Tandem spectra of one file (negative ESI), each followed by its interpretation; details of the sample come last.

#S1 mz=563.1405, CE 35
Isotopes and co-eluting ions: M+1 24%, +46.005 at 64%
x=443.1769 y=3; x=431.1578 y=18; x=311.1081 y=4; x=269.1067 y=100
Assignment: Composition C26H27O14-; not identified further. A better scan would help confirm this. Much of the strong signal is not assigned to this ion. tR 2818 s.

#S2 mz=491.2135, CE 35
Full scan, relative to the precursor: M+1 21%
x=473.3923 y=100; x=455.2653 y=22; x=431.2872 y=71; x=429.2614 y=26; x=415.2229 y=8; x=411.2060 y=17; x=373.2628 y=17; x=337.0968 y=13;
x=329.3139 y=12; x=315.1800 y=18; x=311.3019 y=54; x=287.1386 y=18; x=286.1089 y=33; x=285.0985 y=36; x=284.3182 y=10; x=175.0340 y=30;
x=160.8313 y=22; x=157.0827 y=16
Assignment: Ion formula probably C22H35O12-. A better scan would help confirm this. Much of the strong signal is not assigned to this ion. tR 2834 s.

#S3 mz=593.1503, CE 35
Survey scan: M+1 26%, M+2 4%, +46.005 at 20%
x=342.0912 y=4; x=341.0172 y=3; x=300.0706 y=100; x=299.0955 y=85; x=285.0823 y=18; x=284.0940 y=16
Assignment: Ion C27H29O15-, likely [M-H]- of C27H30O15; structure open. A better scan would help confirm this. tR 2823 s.
Peak assignments: 285.0823 = C9H17O10-
Chance of each structure for C27H30O15 [M-H]-: COc1cc(-c2cc(=O)c3c(O)cc(OC4OC(CO)C(O)C(O)C4OC4OC(CO)C(O)C4O)cc3o2)ccc1O: 15% | 3'-Methoxyapiin, COc1cc(-c2cc(=O)c3c(O)cc(OC4OC(CO)C(O)C(O)C4OC4OCC(O)(CO)C4O)cc3o2)ccc1O: 7% | COc1ccc(-c2cc(=O)c3c(O)cc(OC4OC(COC5OCC(O)C(O)C5O)C(O)C(O)C4O)cc3o2)cc1O: 4% | COc1c(OC2OC(COC3OCC(O)(CO)C3O)C(O)C(O)C2O)cc2occ(-c3ccc(O)cc3)c(=O)c2c1O: 4% | COc1cc(-c2coc3c(OC4OC(COC5OCC(O)(CO)C5O)C(O)C(O)C4O)c(O)ccc3c2=O)ccc1O: 3% | none of these: 67%

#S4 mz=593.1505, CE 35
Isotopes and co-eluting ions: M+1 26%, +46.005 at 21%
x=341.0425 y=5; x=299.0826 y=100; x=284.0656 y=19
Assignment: Composition C27H29O15-; not identified further. A better scan would help confirm this. Much of the strong signal is not assigned to this ion. tR 2820 s.

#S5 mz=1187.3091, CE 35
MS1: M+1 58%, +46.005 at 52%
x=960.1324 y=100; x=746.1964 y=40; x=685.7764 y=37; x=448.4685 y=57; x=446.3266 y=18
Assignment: Ion formula probably C54H59O30-. tR 2832 s.
Peak assignments: 960.1324 = C37H36O30-• | 746.1964 = C24H42O26-•

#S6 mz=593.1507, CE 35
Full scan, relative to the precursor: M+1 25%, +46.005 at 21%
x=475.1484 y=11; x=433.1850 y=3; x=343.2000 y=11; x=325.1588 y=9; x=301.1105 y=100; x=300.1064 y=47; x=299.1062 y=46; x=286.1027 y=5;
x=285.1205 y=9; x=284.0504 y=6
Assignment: Composition C27H29O15-; not identified further. tR 2834 s.

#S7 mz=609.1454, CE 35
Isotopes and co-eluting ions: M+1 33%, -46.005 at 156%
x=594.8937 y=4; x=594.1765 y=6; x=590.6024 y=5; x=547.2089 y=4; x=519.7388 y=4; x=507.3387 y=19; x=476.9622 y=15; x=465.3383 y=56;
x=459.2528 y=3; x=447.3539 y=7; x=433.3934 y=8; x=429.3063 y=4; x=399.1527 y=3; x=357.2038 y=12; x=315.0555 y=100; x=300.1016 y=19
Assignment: Ion formula probably C27H29O16-. tR 2819 s.

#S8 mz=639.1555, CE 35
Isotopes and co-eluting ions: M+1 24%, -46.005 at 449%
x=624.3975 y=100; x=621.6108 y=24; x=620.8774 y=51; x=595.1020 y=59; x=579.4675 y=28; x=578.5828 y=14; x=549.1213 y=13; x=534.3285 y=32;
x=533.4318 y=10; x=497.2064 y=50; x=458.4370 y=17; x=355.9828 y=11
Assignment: Ion formula probably C28H31O17-. A better scan would help confirm this. Much of the strong signal is not assigned to this ion. tR 2825 s.

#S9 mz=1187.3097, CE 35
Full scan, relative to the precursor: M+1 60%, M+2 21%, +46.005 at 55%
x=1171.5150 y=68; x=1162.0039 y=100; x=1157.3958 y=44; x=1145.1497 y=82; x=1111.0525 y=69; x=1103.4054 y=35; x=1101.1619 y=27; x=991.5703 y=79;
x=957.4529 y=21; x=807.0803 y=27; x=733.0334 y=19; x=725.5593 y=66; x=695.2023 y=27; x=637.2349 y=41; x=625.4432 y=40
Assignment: Ion formula probably C54H59O30-. Much of the strong signal is not assigned to this ion. tR 2818 s.

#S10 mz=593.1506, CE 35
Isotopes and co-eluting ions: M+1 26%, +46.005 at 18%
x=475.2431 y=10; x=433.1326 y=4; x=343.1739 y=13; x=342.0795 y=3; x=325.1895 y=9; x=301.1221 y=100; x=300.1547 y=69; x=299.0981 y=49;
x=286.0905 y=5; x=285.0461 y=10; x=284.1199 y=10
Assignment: Ion formula probably C27H29O15-. tR 2836 s.

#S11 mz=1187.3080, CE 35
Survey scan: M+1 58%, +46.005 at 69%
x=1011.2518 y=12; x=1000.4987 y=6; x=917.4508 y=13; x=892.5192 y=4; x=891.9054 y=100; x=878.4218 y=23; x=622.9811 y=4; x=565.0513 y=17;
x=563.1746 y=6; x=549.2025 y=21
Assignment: Ion formula probably C54H59O30-. A better scan would help confirm this. Much of the strong signal is not assigned to this ion. tR 2827 s.

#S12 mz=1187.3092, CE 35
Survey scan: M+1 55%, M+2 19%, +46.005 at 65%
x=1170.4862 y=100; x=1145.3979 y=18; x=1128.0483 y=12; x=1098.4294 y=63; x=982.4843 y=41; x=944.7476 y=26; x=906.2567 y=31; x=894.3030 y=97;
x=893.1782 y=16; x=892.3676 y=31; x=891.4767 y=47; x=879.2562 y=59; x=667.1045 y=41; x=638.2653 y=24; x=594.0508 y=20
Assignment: Ion formula probably C54H59O30-. Much of the strong signal is not assigned to this ion. tR 2830 s.

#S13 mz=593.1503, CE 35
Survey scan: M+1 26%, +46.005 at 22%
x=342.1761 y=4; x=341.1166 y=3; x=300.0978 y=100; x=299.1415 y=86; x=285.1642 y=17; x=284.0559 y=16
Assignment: Composition C27H29O15-; not identified further. A better scan would help confirm this. tR 2824 s.

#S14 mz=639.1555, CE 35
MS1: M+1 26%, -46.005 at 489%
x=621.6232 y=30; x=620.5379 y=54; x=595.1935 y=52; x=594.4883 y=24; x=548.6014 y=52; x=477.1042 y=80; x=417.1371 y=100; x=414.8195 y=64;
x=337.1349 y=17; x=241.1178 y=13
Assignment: Ion formula probably C28H31O17-. Much of the strong signal is not assigned to this ion. tR 2823 s.

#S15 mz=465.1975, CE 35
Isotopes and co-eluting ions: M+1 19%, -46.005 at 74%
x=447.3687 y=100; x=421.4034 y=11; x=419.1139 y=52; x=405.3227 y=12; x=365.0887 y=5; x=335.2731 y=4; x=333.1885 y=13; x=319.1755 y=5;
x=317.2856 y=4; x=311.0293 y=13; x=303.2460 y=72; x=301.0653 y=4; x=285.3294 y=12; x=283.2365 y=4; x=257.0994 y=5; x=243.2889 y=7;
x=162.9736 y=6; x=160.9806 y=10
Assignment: Ion formula probably C20H33O12-. Much of the strong signal is not assigned to this ion. tR 2836 s.

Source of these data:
Listed for the study as a whole: Petroselinum crispum, blank sample
Instrument: LTQ-FT (Thermo Fisher Scientific)
Sample: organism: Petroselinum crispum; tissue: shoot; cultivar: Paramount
Data set: LC-MS analysis of parsley
